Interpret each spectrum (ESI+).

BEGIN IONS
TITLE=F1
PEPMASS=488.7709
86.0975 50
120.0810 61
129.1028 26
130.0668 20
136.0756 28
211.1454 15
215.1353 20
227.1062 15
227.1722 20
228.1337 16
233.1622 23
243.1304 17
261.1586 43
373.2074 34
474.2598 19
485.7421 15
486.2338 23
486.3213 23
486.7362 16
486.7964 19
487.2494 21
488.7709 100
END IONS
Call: Fragments with one fitting formula: 129.1028 C6H13N2O+, 120.0810 C8H10N+. Commonly read as 120.0810 (phenylalanine immonium), though other structures fit. RT 3.0 min.

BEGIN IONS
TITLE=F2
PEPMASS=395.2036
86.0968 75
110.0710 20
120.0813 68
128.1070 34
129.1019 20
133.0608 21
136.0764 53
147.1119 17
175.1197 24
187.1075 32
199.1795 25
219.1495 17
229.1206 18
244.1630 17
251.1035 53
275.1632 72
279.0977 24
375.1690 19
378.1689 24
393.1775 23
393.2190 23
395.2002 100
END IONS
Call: Fragments with one fitting formula: 147.1119 C6H15N2O2+, 136.0764 C8H10NO+, 120.0813 C8H10N+, 86.0968 C5H12N+. Commonly read as 136.0764 (tyrosine immonium), 120.0813 (phenylalanine immonium), 86.0968 (leucine or isoleucine immonium), though other structures fit. RT 2.0 min.

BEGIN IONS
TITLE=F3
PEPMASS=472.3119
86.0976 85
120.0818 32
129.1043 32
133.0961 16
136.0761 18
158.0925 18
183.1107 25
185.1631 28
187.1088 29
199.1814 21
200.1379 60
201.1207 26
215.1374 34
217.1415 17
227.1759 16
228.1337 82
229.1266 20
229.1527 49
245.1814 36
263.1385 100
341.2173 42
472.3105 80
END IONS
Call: Fragments: 341.2173 C16H29N4O4+, 228.1337 C10H18N3O3+, 200.1379 C9H18N3O2+. Best ion formula, uncertain: C22H42N5O6+. Confidence 0.58. RT 3.3 min.

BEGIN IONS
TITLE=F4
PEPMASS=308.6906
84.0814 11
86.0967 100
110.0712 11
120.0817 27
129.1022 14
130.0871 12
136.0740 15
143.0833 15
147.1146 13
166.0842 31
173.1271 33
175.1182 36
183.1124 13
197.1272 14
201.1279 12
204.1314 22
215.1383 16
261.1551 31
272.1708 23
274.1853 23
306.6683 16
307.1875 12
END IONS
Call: Fragments with one fitting formula: 86.0967 C5H12N+, 84.0814 C5H10N+. Commonly read as 86.0967 (leucine or isoleucine immonium), though other structures fit. RT 2.0 min.

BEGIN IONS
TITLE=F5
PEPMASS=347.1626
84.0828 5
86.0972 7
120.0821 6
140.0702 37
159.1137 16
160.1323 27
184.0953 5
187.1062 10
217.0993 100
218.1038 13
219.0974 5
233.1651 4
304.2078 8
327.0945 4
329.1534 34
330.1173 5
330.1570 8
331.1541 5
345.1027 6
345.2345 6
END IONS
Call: Fragments: 329.1534 C15H25N2O4S+, 217.0993 C9H17N2O2S+, 140.0702 C7H10NO2+. Best ion formula, uncertain: C15H27N2O5S+. Confidence 0.57. RT 3.2 min.

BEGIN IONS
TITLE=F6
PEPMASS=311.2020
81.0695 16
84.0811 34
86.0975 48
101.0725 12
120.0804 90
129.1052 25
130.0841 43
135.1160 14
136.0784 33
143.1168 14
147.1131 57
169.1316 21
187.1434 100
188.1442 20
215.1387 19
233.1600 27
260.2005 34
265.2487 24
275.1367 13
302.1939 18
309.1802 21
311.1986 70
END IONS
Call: Fragments with one fitting formula: 135.1160 C10H15+, 84.0811 C5H10N+, 81.0695 C6H9+. Commonly read as 84.0811 (lysine or pipecolate immonium), though other structures fit. RT 2.8 min.

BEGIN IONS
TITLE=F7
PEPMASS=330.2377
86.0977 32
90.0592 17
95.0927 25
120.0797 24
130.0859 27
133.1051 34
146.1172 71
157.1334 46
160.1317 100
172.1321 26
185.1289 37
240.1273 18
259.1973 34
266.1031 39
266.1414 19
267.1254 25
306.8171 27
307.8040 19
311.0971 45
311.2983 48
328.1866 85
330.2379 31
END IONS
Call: Peaks explained: 185.1289 C9H17N2O2+, 157.1334 C8H17N2O+, 146.1172 C7H16NO2+. Best ion formula, uncertain: C16H32N3O4+. Much of the strong signal is not assigned to this ion. RT 3.4 min.

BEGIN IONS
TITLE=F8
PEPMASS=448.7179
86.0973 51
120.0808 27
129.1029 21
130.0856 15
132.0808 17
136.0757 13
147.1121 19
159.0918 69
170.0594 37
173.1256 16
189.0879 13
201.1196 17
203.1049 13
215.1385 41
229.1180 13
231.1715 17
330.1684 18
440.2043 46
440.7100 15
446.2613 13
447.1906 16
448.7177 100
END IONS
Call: Fragments with one fitting formula: 147.1121 C6H15N2O2+, 132.0808 C9H10N+, 129.1029 C6H13N2O+, 120.0808 C8H10N+, 86.0973 C5H12N+. Commonly read as 120.0808 (phenylalanine immonium), 86.0973 (leucine or isoleucine immonium), though other structures fit. RT 2.3 min.

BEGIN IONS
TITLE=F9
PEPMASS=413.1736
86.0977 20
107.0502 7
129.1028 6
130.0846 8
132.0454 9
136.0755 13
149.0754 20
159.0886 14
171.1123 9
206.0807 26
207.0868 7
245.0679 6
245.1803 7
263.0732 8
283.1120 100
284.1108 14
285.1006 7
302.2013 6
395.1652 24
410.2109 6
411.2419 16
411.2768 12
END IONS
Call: Assigned ions: 395.1652 C19H27N2O5S+, 283.1120 C13H19N2O3S+, 263.0732 C14H15O3S+, 206.0807 C11H12NO3+, 171.1123 C8H15N2O2+, 136.0755 C8H10NO+. Best ion formula, uncertain: C19H29N2O6S+. Confidence 0.58. RT 3.3 min.

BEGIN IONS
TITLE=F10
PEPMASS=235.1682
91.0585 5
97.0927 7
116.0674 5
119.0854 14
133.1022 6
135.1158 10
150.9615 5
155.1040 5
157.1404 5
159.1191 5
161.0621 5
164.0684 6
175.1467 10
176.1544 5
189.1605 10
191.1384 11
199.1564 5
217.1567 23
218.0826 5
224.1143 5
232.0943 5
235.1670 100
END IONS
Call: Neutral losses: H2O to 217.1567, C2H4O2 to 175.1467. Fragments with one fitting formula: 119.0854 C9H11+. RT 2.6 min.

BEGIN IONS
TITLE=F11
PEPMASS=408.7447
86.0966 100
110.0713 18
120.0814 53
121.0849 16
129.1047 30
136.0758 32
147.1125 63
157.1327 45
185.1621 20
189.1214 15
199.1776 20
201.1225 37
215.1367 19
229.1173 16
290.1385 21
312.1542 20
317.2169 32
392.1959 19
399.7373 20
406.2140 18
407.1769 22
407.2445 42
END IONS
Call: Fragments with one fitting formula: 147.1125 C6H15N2O2+, 120.0814 C8H10N+, 86.0966 C5H12N+. Commonly read as 120.0814 (phenylalanine immonium), 86.0966 (leucine or isoleucine immonium), though other structures fit. RT 2.5 min.

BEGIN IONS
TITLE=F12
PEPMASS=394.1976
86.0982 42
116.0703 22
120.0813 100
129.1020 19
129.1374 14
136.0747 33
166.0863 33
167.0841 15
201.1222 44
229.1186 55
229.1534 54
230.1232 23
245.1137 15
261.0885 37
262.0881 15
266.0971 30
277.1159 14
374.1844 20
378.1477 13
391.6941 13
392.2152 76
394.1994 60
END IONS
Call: Best ion formula, uncertain: C19H28N3O6+. A better scan would help confirm this. Confidence 0.74. RT 2.5 min.
Candidates for C19H27N3O6 [M+H]+, with the chance of each: Asp-Leu-Phe, CC(C)CC(NC(=O)C(N)CC(=O)O)C(=O)NC(Cc1ccccc1)C(=O)O: 0.09; Leu-Asp-Phe, CC(C)CC(N)C(=O)NC(CC(=O)O)C(=O)NC(Cc1ccccc1)C(=O)O: 0.04; Asp-Ile-Phe, CCC(C)C(NC(=O)C(N)CC(=O)O)C(=O)NC(Cc1ccccc1)C(=O)O: 0.03; other: 0.84

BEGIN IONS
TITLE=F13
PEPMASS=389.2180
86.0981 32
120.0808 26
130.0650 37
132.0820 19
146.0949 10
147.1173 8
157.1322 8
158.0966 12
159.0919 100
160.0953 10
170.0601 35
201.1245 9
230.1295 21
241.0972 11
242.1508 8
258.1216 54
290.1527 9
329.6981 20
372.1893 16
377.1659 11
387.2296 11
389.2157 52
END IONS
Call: Fragments: 170.0601 C11H8NO+, 159.0919 C10H11N2+, 130.0650 C9H8N+. [M+H]+ of C20H28N4O4; a weak lead is CC(C)CC(NC(=O)C(C)NC(=O)C(N)Cc1c[nH]c2ccccc12)C(=O)O or something close to it. Confidence 0.52. RT 3.2 min.
Candidates for C20H28N4O4 [M+H]+, with the chance of each: CC(C)CC(NC(=O)C(C)NC(=O)C(N)Cc1c[nH]c2ccccc12)C(=O)O: 0.14; CCC(C)C(NC(=O)C(C)NC(=O)C(N)Cc1c[nH]c2ccccc12)C(=O)O: 0.08; other: 0.78

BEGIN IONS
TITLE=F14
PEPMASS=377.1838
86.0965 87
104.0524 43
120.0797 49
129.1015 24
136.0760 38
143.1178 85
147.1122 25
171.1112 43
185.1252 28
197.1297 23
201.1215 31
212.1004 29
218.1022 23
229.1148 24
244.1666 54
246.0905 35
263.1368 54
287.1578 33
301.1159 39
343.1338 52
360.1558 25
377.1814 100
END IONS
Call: Neutral losses: NH3 to 360.1558. Fragments with one fitting formula: 147.1122 C6H15N2O2+, 136.0760 C8H10NO+, 86.0965 C5H12N+. Commonly read as 136.0760 (tyrosine immonium), 86.0965 (leucine or isoleucine immonium), though other structures fit. RT 2.3 min.

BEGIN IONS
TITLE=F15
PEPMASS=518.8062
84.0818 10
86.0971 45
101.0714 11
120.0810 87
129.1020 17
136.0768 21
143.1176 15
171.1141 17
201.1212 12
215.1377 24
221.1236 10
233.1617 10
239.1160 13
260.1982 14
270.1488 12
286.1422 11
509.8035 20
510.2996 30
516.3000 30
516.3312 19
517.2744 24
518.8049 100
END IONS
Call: Fragments with one fitting formula: 120.0810 C8H10N+, 101.0714 C4H9N2O+, 86.0971 C5H12N+. Commonly read as 120.0810 (phenylalanine immonium), 86.0971 (leucine or isoleucine immonium), though other structures fit. RT 3.2 min.

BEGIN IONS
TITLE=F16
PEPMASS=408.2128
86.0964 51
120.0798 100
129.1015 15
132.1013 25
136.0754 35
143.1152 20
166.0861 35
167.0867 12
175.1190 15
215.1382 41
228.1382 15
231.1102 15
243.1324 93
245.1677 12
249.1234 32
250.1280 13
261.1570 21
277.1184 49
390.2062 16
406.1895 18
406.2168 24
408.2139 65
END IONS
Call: Fragments: 243.1324 C11H19N2O4+, 120.0798 C8H10N+. Likely formula C20H29N3O6 ([M+H]+, ion C20H30N3O6+). Confidence 0.83. RT 2.9 min.
Candidates for C20H29N3O6 [M+H]+, with the chance of each: Glu-Ile-Phe, CCC(C)C(NC(=O)C(N)CCC(=O)O)C(=O)NC(Cc1ccccc1)C(=O)O: 0.31; Phe-Glu-Ile, CCC(C)C(NC(=O)C(CCC(=O)O)NC(=O)C(N)Cc1ccccc1)C(=O)O: 0.05; Leu-Glu-Phe, CC(C)CC(N)C(=O)NC(CCC(=O)O)C(=O)NC(Cc1ccccc1)C(=O)O: 0.04; other: 0.60

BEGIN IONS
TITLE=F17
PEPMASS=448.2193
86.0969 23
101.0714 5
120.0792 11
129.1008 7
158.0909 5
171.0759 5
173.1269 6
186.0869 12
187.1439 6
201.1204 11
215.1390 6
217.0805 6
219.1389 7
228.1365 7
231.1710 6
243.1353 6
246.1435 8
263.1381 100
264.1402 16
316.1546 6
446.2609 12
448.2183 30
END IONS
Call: Fragments with one fitting formula: 171.0759 C7H11N2O3+, 101.0714 C4H9N2O+, 86.0969 C5H12N+. Commonly read as 86.0969 (leucine or isoleucine immonium), though other structures fit. RT 2.4 min.

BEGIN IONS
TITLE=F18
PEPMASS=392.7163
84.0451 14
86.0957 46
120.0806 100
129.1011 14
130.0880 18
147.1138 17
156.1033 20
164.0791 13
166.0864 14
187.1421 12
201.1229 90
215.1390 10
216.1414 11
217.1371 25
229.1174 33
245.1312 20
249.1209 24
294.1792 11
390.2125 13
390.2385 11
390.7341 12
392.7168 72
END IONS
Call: Fragments with one fitting formula: 120.0806 C8H10N+, 86.0957 C5H12N+, 84.0451 C4H6NO+. Commonly read as 120.0806 (phenylalanine immonium), 86.0957 (leucine or isoleucine immonium), though other structures fit. RT 3.1 min.

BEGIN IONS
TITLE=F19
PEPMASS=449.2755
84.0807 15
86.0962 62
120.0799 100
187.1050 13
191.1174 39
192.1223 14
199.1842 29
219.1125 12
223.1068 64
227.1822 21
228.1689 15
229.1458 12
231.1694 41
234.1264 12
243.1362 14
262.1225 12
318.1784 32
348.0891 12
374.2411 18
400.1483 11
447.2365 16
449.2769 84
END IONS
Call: Assigned ions: 223.1068 C11H15N2O3+, 120.0799 C8H10N+. Best ion formula, uncertain: C23H37N4O5+. Confidence 0.59. RT 3.4 min.

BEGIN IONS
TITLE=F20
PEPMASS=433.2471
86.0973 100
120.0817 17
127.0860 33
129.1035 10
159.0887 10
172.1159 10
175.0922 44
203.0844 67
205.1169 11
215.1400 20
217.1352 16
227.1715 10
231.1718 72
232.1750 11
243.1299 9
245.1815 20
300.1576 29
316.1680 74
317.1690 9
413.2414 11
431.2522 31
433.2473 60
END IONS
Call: Peaks explained: 316.1680 C14H26N3O3S+, 300.1576 C10H26N3O5S+, 215.1400 C10H19N2O3+, 127.0860 C6H11N2O+, 120.0817 C8H10N+, 86.0973 C5H12N+. Likely formula C19H36N4O5S ([M+H]+, ion C19H37N4O5S+). Confidence 0.84. RT 2.7 min.

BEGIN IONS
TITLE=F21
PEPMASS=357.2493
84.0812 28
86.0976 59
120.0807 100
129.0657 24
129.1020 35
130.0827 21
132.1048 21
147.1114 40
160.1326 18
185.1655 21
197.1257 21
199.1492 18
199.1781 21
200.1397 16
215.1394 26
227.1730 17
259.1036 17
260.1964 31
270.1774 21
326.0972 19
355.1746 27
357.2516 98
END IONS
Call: Fragments with one fitting formula: 120.0807 C8H10N+, 84.0812 C5H10N+. Commonly read as 120.0807 (phenylalanine immonium), 84.0812 (lysine or pipecolate immonium), though other structures fit. RT 2.9 min.

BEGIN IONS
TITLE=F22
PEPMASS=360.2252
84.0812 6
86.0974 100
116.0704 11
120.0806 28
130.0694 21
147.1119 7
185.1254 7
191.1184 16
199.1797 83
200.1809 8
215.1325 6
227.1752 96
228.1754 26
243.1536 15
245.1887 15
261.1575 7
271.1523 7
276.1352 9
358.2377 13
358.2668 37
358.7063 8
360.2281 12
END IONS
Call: Best ion formula, uncertain: C20H30N3O3+. Another ion of the same compound would help confirm this. Confidence 0.51. RT 3.0 min.

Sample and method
Organism: Mus musculus
MS platform: maXis
Preparation in this study: Extracts of mouse samples analysed by LC-MS on a maXis qTOF; extraction solvent blanks included.
Study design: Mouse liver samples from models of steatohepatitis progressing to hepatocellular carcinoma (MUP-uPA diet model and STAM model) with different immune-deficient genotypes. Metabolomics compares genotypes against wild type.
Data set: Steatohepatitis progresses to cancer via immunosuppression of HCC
Tags: HCC, NAFLD, NASH
